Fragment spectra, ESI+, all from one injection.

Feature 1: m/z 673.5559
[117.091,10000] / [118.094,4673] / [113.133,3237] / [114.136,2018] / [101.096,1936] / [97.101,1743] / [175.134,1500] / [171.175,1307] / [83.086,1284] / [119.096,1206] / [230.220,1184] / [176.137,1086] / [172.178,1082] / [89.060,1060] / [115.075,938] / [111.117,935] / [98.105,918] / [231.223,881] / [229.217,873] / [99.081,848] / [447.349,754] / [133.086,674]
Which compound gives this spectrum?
By mass alone: 171.175 C11H23O+, 117.091 C6H13O2+, 115.075 C6H11O2+, 113.133 C8H17+, 101.096 C6H13O+, 97.101 C7H13+, 89.060 C4H9O2+, 83.086 C6H11+. No confident formula. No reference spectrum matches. RT = 11.8 min

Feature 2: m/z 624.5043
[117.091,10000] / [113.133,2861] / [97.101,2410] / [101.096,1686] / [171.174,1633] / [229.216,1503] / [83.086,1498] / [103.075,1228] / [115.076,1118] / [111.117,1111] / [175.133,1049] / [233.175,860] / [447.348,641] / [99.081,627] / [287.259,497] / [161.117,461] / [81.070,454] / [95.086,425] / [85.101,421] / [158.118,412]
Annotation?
Ion formula probably C33H70NO9+. This ion alone may not settle the call. RT = 11.4 min

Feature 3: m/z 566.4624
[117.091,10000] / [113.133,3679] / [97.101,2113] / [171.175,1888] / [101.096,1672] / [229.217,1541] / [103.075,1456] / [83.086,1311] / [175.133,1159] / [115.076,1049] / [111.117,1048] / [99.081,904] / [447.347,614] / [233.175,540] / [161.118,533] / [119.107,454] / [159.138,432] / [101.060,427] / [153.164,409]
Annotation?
Ion formula probably C30H64NO8+. This ion alone may not settle the call. RT = 11.2 min

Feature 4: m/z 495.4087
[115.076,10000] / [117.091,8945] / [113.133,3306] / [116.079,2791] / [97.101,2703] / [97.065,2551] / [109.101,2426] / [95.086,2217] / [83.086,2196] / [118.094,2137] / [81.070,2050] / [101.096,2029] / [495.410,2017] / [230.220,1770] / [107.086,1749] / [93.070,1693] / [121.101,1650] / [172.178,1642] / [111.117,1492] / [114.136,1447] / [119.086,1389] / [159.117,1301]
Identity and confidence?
By mass alone: 117.091 C6H13O2+, 115.076 C6H11O2+, 113.133 C8H17+, 109.101 C8H13+, 97.101 C7H13+, 97.065 C6H9O+, 95.086 C7H11+, 83.086 C6H11+. No confident formula. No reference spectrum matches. RT = 11.2 min

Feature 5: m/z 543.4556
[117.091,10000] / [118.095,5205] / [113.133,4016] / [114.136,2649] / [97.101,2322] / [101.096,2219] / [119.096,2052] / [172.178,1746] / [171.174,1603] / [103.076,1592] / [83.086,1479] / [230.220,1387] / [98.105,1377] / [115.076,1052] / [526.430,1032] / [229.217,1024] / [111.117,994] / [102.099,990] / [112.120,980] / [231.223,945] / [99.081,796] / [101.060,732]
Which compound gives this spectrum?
Losses from the precursor: NH3 to 526.430. By mass alone: 171.174 C11H23O+, 117.091 C6H13O2+, 115.076 C6H11O2+, 113.133 C8H17+, 103.076 C5H11O2+, 101.096 C6H13O+, 97.101 C7H13+, 83.086 C6H11+. No confident formula. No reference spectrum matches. RT = 11.2 min

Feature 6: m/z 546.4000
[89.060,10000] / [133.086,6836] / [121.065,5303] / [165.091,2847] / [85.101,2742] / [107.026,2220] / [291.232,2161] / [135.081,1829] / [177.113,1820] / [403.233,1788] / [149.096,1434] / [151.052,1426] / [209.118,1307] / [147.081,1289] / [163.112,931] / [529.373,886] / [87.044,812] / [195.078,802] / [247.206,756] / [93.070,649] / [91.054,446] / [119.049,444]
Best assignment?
[M+NH4]+ of C29H52O8; a weak lead is CCCCCCCCCc1ccc(OCCOCCOCCOCCOCCOCCOCCO)cc1 or something close to it. RT = 10.8 min.
Ranked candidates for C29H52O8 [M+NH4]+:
CCCCCCCCCc1ccc(OCCOCCOCCOCCOCCOCCOCCO)cc1 22%
CCCCCCC(C)(C)c1ccc(OCCOCCOCCOCCOCCOCCOCCO)cc1 18%
other 60%

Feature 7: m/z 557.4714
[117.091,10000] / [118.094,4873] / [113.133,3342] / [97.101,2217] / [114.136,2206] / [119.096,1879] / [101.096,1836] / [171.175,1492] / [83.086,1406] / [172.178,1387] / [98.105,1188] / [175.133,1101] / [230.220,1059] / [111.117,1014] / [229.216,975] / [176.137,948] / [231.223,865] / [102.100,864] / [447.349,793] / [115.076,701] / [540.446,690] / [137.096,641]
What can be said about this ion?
By mass alone: 171.175 C11H23O+, 117.091 C6H13O2+, 115.076 C6H11O2+, 113.133 C8H17+, 111.117 C8H15+, 101.096 C6H13O+, 97.101 C7H13+, 83.086 C6H11+. No confident formula. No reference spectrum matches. RT = 11.4 min

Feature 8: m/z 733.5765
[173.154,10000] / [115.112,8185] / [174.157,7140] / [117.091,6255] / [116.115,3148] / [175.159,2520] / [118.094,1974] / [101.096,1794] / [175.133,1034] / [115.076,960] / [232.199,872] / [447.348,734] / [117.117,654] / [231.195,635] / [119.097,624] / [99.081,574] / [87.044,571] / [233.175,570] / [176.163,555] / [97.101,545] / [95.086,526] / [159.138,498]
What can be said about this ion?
By mass alone: 173.154 C10H21O2+, 117.091 C6H13O2+, 115.112 C7H15O+, 115.076 C6H11O2+, 101.096 C6H13O+, 99.081 C6H11O+, 97.101 C7H13+, 87.044 C4H7O2+. No confident formula. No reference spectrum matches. RT = 11.1 min

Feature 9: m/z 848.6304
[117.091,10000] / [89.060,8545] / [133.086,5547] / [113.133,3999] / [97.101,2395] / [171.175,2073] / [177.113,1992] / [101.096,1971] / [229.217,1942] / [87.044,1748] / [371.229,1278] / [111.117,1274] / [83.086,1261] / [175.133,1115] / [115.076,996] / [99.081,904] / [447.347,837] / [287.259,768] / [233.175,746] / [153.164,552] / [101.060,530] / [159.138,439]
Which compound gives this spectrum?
By mass alone: 171.175 C11H23O+, 117.091 C6H13O2+, 113.133 C8H17+, 111.117 C8H15+, 101.096 C6H13O+, 97.101 C7H13+, 89.060 C4H9O2+, 87.044 C4H7O2+. No confident formula. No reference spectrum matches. RT = 11.0 min

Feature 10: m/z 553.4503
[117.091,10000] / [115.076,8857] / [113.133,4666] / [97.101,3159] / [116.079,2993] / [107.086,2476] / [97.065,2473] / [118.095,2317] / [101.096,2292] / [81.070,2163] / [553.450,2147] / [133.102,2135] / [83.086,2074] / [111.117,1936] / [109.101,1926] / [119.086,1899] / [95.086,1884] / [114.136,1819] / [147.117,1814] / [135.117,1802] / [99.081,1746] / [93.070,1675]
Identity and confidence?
Likely formula C29H58O8 ([M+NH4]+, ion C29H62NO8+). What was isolated is the M+1 isotope of that ion. RT = 11.4 min

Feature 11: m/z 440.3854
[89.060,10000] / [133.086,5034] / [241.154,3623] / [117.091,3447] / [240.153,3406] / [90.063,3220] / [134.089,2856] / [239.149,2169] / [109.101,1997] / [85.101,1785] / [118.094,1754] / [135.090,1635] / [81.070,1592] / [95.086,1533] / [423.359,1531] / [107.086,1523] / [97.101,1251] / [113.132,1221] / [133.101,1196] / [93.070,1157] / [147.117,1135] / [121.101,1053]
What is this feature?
Losses from the precursor: NH3 to 423.359. By mass alone: 117.091 C6H13O2+, 109.101 C8H13+, 107.086 C8H11+, 97.101 C7H13+, 95.086 C7H11+, 89.060 C4H9O2+, 85.101 C6H13+, 81.070 C6H9+. No confident formula. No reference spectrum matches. RT = 11.1 min

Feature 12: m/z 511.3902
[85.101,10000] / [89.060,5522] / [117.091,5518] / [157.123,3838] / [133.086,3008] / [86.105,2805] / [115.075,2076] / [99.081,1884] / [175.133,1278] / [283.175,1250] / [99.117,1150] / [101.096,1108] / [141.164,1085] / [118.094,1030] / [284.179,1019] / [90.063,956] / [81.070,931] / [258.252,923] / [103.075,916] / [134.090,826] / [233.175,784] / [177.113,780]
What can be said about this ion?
By mass alone: 157.123 C9H17O2+, 117.091 C6H13O2+, 115.075 C6H11O2+, 101.096 C6H13O+, 99.117 C7H15+, 99.081 C6H11O+, 89.060 C4H9O2+, 85.101 C6H13+. No confident formula. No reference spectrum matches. RT = 11.5 min

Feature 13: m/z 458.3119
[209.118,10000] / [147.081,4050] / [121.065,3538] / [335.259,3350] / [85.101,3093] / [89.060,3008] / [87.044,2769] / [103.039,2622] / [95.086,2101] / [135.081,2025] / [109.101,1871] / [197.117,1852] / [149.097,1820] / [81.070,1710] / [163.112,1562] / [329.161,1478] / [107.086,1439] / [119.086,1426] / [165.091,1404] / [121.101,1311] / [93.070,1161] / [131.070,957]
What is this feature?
Likely formula C24H40O7 ([M+NH4]+, ion C24H44NO7+). RT = 10.4 min

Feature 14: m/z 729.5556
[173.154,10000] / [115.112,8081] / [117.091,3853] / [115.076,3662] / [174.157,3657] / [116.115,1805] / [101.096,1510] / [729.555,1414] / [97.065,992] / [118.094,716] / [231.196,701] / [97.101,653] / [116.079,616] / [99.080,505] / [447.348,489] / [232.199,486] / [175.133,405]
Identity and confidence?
By mass alone: 173.154 C10H21O2+, 117.091 C6H13O2+, 115.112 C7H15O+, 115.076 C6H11O2+, 101.096 C6H13O+, 99.080 C6H11O+, 97.101 C7H13+, 97.065 C6H9O+. Ranked ion formulas (unconfirmed): C40H78N2O7P+ 0.17. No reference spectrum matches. RT = 11.1 min

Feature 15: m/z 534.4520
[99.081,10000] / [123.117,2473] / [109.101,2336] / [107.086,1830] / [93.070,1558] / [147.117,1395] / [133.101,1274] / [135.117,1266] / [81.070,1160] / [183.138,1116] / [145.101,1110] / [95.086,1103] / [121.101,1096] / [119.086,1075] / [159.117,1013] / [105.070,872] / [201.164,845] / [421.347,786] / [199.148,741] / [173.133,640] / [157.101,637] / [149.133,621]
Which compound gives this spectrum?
Ion formula probably C33H60NO4+. RT = 11.7 min

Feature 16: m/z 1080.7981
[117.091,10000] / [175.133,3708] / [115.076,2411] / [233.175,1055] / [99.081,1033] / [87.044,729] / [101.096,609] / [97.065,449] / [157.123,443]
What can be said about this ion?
[M+NH4]+ of C54H110O19; best candidate, uncertain: CC(O)COC(C)COC(C)COC(C)COC(C)COC(C)COC(C)COC(C)COC(C)COC(C)COC(C)COC(C)COC(C)COC(C)COC(C)COC(C)COC(C)COC(C)CO. RT = 11.0 min.
Ranked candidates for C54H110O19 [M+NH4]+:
CC(O)COC(C)COC(C)COC(C)COC(C)COC(C)COC(C)COC(C)COC(C)COC(C)COC(C)COC(C)COC(C)COC(C)COC(C)COC(C)COC(C)COC(C)CO 64%
other 36%

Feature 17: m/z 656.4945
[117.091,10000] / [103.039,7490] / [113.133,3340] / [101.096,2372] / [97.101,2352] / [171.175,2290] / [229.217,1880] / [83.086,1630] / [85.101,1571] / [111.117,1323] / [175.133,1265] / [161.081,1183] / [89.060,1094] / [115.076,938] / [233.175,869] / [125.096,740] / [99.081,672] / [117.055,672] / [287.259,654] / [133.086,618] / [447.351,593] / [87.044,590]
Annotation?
Likely formula C33H66O11 ([M+NH4]+, ion C33H70NO11+). This scan alone may not settle the call. RT = 11.2 min

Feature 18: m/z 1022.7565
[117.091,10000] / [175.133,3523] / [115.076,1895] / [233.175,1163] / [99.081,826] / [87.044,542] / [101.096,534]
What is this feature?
[M+NH4]+ of C51H104O18; best candidate, uncertain: CC(O)COC(C)COC(C)COC(C)COC(C)COC(C)COC(C)COC(C)COC(C)COC(C)COC(C)COC(C)COC(C)COC(C)COC(C)COC(C)COC(C)CO. RT = 10.8 min.
Ranked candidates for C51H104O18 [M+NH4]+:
CC(O)COC(C)COC(C)COC(C)COC(C)COC(C)COC(C)COC(C)COC(C)COC(C)COC(C)COC(C)COC(C)COC(C)COC(C)COC(C)COC(C)CO 61%
other 39%

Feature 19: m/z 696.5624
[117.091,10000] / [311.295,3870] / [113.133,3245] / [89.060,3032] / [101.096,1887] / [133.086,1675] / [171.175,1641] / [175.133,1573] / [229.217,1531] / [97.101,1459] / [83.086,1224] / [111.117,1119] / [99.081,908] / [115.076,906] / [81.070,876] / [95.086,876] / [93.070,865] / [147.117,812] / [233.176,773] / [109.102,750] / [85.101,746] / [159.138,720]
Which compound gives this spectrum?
Ion formula probably C37H78NO10+. This ion alone may not settle the call. RT = 11.8 min

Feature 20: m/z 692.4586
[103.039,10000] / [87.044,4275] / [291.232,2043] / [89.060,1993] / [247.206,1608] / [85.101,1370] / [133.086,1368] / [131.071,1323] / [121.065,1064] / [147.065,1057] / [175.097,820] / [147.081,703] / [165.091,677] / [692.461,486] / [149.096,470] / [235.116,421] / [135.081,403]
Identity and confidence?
[M+NH4]+ of C35H62O12; a weak lead is CCCCCCCCCc1ccc(OCCOCCOCCOCCOCCOCCOCCOCCOCCOCC(=O)O)cc1 or something close to it. RT = 10.6 min.
Ranked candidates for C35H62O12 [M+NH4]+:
CCCCCCCCCc1ccc(OCCOCCOCCOCCOCCOCCOCCOCCOCCOCC(=O)O)cc1 27%
CCC(C)CCC(CC)c1ccc(OCCOCCOCCOCCOCCOCCOCCOCCOCCOCC(=O)O)cc1 3%
other 70%

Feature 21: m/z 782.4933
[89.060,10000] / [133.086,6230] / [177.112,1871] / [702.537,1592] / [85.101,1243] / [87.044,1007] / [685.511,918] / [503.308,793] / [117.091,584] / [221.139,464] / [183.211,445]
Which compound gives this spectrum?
Losses from the precursor: SO3 to 702.537. [M+NH4]+ of C35H72O15S; a weak lead is CCCCCCCCCCCCCOCCOCCOCCOCCOCCOCCOCCOCCOCCOCCOCCOS(=O)(=O)O or something close to it. RT = 11.7 min.
Ranked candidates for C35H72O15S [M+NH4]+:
CCCCCCCCCCCCCOCCOCCOCCOCCOCCOCCOCCOCCOCCOCCOCCOS(=O)(=O)O 52%
other 48%

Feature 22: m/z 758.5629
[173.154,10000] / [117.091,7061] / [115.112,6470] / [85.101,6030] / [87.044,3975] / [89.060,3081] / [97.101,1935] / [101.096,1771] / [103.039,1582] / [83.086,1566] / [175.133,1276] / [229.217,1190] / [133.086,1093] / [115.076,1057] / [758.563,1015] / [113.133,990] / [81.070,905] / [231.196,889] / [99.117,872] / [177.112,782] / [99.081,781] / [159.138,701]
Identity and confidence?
Likely formula C38H76O13 ([M+NH4]+, ion C38H80NO13+). This scan alone may not settle the call. RT = 11.3 min.
Ranked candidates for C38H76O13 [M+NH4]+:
CCCCCCCCCCCCCCCC(=O)OCCOCCOCCOCCOCCOCCOCCOCCOCCOCCOCCO 30%
other 70%

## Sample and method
Source given for the study: environmental samples
Mass spectrometer: Q Exactive
This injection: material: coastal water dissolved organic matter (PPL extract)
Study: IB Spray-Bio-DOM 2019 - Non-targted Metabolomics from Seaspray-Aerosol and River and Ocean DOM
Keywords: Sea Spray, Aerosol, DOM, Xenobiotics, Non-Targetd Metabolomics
